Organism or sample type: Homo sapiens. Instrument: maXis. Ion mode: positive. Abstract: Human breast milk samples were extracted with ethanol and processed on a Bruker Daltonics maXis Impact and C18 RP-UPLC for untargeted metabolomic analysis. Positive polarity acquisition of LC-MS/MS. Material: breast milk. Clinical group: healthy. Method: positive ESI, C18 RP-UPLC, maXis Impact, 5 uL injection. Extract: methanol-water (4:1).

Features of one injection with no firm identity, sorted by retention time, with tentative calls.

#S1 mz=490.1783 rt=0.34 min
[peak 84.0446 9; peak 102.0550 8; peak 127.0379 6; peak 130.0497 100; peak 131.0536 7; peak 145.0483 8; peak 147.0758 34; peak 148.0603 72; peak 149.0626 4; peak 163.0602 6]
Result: Reads as magnesium adduct ion (MgC17H30N4O11+).

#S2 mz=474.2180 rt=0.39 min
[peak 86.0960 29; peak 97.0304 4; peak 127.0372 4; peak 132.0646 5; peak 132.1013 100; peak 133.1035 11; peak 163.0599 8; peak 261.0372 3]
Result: By mass alone: 132.0646 C5H10NO3+, 86.0960 C5H12N+.

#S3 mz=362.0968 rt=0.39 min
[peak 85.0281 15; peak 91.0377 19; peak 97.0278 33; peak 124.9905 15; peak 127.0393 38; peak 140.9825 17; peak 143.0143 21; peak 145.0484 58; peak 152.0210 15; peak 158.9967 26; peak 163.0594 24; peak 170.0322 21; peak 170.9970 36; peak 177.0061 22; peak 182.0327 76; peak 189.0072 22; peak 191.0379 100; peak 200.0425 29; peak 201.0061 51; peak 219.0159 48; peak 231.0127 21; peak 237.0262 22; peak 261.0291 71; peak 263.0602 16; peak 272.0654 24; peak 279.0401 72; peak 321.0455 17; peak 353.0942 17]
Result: Neutral losses: C6H12O6 to 182.0327. By mass alone: 127.0393 C6H7O3+, 85.0281 C4H5O2+.

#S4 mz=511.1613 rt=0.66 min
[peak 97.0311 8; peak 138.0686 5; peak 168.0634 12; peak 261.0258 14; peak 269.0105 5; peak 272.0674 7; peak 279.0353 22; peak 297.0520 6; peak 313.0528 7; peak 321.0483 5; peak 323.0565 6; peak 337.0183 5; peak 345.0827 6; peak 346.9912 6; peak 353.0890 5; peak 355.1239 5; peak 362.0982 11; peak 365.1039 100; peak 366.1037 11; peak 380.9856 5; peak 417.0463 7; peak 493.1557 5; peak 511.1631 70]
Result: Ion C18H32NaO15+, likely [M+Na]+ of C18H32O15; structure open. A better scan would help confirm this.
Peak formulas, by exact mass: 511.1631 C18H32NaO15+ precursor | 365.1039 C12H22NaO11+ | 355.1239 C13H23O11+ | 323.0565 C9H16NaO11+ | 279.0353 C9H11O10+ | 269.0105 C5H10NaO11+

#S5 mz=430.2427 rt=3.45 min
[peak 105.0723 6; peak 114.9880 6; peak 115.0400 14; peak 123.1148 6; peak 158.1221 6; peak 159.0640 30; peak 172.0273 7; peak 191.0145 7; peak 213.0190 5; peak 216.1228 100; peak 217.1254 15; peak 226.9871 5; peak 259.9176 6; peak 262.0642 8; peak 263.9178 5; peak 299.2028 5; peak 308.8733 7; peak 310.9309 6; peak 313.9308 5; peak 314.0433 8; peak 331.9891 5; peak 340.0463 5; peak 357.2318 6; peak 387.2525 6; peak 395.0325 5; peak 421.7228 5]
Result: Tentative composition C21H36NO8+.
Peak formulas, by exact mass: 216.1228 C10H18NO4+

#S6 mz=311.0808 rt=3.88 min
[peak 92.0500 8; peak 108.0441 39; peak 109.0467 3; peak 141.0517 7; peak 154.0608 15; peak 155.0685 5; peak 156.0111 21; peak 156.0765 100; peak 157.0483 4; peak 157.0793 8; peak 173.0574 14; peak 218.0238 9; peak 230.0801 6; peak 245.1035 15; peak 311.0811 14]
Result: Likely Sulfadimethoxine, COc1cc(NS(=O)(=O)c2ccc(N)cc2)nc(OC)n1 (C12H14N4O4S, [M+H]+). Class: Benzene and substituted derivatives.
Peak formulas, by exact mass: 311.0811 C12H15N4O4S+ precursor | 245.1035 C12H13N4O2+ | 218.0238 C6H8N3O4S+ (piece *S(=O)(=O)Nc1cc(OC)nc(OC)n1) | 173.0574 C9H7N3O+• | 156.0765 C6H10N3O2+ (piece *Nc1cc(OC)nc(OC)n1) | 156.0111 C6H6NO2S+ (piece *S(=O)(=O)c1ccc(N)cc1) | 154.0608 C6H8N3O2+ (piece *Nc1cc(OC)nc(OC)n1) | 108.0441 C6H6NO+ | 92.0500 C6H6N+ (piece *c1ccc(N)cc1)
Possible structures for C12H14N4O4S [M+H]+ (probability): Sulfadimethoxine, COc1cc(NS(=O)(=O)c2ccc(N)cc2)nc(OC)n1, p=0.78 | sulphamoprine, COc1cc(OC)nc(NS(=O)(=O)c2ccc(N)cc2)n1, p=0.09 | Sulfadoxine, COc1ncnc(NS(=O)(=O)c2ccc(N)cc2)c1OC, p=0.05 | other, p=0.08

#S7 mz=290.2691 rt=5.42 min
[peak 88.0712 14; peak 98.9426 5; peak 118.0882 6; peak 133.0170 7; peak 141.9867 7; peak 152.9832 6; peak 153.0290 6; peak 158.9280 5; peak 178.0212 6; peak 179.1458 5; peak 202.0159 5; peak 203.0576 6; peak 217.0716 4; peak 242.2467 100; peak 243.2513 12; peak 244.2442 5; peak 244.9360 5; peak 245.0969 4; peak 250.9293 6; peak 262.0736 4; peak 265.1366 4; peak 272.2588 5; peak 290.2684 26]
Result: Ion formula C16H36NO3+; adduct and structure open. A better scan would help confirm this.
Peak formulas, by exact mass: 290.2684 C16H36NO3+ precursor | 272.2588 C16H34NO2+ | 242.2467 C15H32NO+

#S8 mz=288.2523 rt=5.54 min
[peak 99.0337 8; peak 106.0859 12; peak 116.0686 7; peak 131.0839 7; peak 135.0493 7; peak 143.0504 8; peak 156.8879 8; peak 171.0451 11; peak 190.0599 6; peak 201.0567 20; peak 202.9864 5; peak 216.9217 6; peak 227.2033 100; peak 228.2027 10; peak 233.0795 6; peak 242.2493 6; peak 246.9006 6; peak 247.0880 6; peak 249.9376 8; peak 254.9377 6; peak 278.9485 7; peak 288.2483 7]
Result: Tentative composition C16H34NO3+. Some main peaks are unassigned, so the spectrum may be mixed.

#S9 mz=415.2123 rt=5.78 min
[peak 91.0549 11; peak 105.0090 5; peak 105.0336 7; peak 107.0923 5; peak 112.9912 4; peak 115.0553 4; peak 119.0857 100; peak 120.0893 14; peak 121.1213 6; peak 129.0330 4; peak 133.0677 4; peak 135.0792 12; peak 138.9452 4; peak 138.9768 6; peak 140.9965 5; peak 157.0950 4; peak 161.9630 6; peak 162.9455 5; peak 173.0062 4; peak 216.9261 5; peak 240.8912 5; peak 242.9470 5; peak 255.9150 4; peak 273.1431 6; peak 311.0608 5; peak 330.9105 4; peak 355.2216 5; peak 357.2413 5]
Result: Tentative composition C24H31O6+.
Peak formulas, by exact mass: 119.0857 C9H11+ | 105.0336 C7H5O+ | 91.0549 C7H7+

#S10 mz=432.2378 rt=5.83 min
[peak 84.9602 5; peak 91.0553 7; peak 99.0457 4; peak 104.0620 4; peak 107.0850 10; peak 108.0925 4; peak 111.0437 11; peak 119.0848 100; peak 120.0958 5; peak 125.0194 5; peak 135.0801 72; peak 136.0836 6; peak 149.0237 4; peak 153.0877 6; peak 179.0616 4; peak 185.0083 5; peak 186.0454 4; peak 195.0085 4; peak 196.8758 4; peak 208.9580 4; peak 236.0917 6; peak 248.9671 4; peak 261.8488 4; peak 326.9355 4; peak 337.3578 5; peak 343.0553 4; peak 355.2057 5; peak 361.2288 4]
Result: Tentative composition C24H34NO6+.
Peak formulas, by exact mass: 236.0917 C12H14NO4+ | 185.0083 C7H5O6+ | 135.0801 C9H11O+ | 119.0848 C9H11+ | 111.0437 C6H7O2+ | 107.0850 C8H11+

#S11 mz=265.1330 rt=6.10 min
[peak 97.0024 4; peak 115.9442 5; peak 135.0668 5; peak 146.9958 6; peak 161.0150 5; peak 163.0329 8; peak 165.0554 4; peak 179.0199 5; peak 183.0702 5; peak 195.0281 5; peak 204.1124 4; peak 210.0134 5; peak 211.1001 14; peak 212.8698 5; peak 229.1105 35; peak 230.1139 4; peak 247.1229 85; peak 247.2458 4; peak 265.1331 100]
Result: Tentative composition C17H17N2O+. A better scan would help confirm this.
Peak formulas, by exact mass: 265.1331 C17H17N2O+ precursor | 247.1229 C17H15N2+ | 211.1001 C14H13NO+•

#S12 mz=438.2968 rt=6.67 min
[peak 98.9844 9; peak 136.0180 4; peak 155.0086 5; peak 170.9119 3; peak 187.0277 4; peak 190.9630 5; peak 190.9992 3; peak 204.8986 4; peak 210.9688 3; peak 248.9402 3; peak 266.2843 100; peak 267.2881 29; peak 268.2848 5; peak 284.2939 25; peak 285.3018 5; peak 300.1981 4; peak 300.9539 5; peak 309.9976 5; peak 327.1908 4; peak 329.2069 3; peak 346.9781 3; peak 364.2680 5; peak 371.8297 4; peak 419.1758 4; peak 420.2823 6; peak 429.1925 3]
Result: Likely the lipid LPE O-16:1 (C21H44NO6P, [M+H]+). A better scan would help confirm this.
Peak formulas, by exact mass: 284.2939 C18H38NO+ | 266.2843 C18H36N+ | 98.9844 H4O4P+

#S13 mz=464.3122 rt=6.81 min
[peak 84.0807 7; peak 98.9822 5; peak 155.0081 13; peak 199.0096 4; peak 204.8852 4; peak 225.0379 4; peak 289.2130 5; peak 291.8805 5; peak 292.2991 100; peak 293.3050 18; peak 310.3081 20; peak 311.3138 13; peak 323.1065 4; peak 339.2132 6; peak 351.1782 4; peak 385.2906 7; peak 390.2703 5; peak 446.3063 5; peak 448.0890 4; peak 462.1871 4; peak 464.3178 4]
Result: Likely the lipid LPE O-18:2 (C23H46NO6P, [M+H]+). A better scan would help confirm this.
Peak formulas, by exact mass: 464.3178 C23H47NO6P+ precursor | 292.2991 C20H38N+ | 84.0807 C5H10N+

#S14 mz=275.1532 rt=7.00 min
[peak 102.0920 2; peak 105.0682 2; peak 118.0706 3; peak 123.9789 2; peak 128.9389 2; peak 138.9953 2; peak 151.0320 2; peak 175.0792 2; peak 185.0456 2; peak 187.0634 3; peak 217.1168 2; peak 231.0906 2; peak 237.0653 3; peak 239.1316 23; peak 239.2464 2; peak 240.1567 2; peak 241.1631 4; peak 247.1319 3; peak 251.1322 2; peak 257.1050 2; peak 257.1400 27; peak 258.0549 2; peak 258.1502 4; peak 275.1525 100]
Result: Neutral losses: 2 H2O to 239.1316. By mass alone: 102.0920 C5H12NO+.

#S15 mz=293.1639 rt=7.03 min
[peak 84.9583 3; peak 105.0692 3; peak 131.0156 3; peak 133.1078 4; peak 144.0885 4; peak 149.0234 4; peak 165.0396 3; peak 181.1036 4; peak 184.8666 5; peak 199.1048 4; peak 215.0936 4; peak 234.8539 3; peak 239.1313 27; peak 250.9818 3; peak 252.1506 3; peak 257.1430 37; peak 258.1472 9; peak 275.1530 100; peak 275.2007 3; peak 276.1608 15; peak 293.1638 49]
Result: Neutral losses: H2O to 275.1530, 2 H2O to 257.1430, 3 H2O to 239.1313.

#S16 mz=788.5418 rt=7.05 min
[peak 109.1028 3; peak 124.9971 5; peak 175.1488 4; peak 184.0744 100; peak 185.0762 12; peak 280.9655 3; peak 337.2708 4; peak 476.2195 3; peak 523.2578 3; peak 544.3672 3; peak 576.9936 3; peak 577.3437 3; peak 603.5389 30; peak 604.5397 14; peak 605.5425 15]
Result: Ion formula C42H79NO10P+; adduct and structure open. A better scan would help confirm this.

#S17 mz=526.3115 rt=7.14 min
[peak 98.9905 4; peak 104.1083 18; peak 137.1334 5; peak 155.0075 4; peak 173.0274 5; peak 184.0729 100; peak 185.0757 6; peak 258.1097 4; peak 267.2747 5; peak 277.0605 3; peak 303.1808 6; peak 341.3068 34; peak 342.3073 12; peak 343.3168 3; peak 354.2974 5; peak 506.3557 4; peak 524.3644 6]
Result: Likely the lipid LPS 18:0 (C24H48NO9P, [M+H]+). A better scan would help confirm this.
Peak formulas, by exact mass: 303.1808 C15H27O6+ | 258.1097 C8H21NO6P+ | 184.0729 C5H15NO4P+

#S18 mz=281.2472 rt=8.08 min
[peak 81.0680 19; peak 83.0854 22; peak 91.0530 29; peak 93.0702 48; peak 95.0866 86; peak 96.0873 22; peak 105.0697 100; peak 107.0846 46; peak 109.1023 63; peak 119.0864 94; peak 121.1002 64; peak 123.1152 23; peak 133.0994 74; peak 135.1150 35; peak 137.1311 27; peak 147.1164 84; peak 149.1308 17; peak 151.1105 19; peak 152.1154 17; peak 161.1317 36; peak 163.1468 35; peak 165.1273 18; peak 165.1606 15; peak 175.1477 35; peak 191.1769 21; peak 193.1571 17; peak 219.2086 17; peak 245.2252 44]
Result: Ion formula C18H33O2+; adduct and structure open. A better scan would help confirm this.

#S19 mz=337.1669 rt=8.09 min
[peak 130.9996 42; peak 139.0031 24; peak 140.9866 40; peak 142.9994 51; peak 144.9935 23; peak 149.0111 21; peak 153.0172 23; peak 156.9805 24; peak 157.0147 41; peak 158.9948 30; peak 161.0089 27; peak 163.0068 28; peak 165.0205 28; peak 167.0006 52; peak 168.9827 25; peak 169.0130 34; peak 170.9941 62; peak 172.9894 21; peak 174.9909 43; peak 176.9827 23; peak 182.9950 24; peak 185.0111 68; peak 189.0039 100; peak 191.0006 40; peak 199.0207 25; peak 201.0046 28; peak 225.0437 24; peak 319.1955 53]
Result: Likely metal adduct ion. A better scan would help confirm this.
